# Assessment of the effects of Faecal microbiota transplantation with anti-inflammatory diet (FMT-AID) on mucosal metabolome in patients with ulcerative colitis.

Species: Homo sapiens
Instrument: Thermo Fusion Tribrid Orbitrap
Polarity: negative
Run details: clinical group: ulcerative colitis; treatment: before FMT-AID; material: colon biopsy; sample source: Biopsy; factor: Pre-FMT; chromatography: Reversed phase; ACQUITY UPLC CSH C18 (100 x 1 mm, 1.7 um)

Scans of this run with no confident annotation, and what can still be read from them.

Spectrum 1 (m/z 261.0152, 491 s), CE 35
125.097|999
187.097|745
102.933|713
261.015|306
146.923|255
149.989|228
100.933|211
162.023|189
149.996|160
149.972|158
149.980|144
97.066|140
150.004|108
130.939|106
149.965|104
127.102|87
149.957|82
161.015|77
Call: Unassigned. The spectrum may be mixed.

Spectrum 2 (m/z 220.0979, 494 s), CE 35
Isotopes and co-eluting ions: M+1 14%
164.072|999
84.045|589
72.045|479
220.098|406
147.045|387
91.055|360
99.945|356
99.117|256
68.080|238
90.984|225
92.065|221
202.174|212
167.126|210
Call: [M-H]- of C12H15NO3, probably 3-phenyl-2-(propanoylamino)propanoic acid, CCC(=O)NC(Cc1ccccc1)C(=O)O. Class: Carboxylic acids and derivatives. Confidence 0.88.
Ranked candidates for C12H15NO3 [M-H]-: 3-phenyl-2-(propanoylamino)propanoic acid, CCC(=O)NC(Cc1ccccc1)C(=O)O, p=88% | none of these, p=12%
Fragment ions: m/z 72.045 C3H6NO- | m/z 84.045 C4H6NO- | m/z 91.055 C7H7- (*Cc1ccccc1) | m/z 147.045 C9H7O2- (*C(Cc1ccccc1)C(=O)O) | m/z 164.072 C9H10NO2- (*NC(Cc1ccccc1)C(=O)O) | m/z 220.098 precursor

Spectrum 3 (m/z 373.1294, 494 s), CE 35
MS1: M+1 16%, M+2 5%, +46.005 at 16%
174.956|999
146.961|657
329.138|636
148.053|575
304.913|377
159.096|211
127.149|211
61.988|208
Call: Ion formula probably C20H21O7-. Another ion of the same compound would help confirm this. Much of the strong signal is not assigned to this ion.

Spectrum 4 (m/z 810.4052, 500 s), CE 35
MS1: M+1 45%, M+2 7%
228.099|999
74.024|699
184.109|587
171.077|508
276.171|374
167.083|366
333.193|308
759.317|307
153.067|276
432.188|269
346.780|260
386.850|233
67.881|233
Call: No annotation.

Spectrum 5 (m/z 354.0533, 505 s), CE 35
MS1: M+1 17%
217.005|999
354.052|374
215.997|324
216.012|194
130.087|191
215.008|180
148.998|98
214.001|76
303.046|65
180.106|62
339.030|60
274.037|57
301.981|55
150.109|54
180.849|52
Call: Tentatively 4'-O-Demethyl pantoprazole sulfide, COc1c(CSc2nc3ccc(OC(F)F)cc3[nH]2)[nH]ccc1=O (C15H13F2N3O3S, [M-H]-). The selected precursor is its M+2 isotope peak. Confidence 0.60.

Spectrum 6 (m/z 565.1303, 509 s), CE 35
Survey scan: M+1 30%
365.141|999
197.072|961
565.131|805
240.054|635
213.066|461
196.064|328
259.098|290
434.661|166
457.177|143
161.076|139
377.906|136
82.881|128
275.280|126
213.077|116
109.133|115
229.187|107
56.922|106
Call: Ranked ion formulas (unconfirmed): C16H31N4O14P2- (65% of fragment height).

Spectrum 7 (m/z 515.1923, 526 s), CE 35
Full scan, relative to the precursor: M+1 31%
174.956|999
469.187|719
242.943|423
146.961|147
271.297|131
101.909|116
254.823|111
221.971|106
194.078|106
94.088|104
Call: Ion formula probably C27H31O10-. Much of the strong signal is not assigned to this ion.

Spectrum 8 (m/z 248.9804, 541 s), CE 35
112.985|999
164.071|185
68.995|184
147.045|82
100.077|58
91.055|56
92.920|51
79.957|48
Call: Unknown. The spectrum may be mixed.

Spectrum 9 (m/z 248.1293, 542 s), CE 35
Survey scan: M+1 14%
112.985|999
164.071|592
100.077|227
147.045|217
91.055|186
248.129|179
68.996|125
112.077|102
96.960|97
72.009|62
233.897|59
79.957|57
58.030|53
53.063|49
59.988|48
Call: No confident match or formula.

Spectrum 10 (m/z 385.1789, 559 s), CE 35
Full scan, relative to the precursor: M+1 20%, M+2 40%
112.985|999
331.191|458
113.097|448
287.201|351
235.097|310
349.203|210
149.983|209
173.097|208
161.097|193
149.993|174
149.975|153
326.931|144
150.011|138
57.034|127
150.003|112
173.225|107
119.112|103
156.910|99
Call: Ion formula probably C20H30ClO5-.

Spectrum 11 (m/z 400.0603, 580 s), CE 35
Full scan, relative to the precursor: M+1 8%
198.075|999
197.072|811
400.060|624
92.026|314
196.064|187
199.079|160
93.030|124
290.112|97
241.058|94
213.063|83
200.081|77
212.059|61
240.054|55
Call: Unknown.

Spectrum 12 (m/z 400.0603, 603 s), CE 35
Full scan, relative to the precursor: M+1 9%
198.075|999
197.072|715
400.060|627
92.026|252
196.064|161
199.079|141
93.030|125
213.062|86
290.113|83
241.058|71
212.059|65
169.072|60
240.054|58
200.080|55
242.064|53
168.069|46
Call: No annotation.

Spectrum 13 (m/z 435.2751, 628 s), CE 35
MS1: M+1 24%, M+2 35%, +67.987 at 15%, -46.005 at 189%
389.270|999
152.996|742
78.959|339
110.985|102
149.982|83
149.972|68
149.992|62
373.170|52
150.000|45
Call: Ion formula probably C25H39O6-. Another ion of the same compound would help confirm this. Much of the strong signal is not assigned to this ion.

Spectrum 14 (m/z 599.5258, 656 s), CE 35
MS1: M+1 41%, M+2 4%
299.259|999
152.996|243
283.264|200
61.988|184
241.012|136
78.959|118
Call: Ion formula probably C36H71O6-. Confidence 0.84.
Fragment ions: m/z 283.264 C18H35O2- | m/z 299.259 C18H35O3-

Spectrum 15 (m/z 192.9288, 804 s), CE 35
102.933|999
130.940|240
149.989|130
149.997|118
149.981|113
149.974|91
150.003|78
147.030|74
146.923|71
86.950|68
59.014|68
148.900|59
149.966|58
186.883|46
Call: Likely inorganic or metal-containing ion. Confidence 0.80. The spectrum may be mixed.
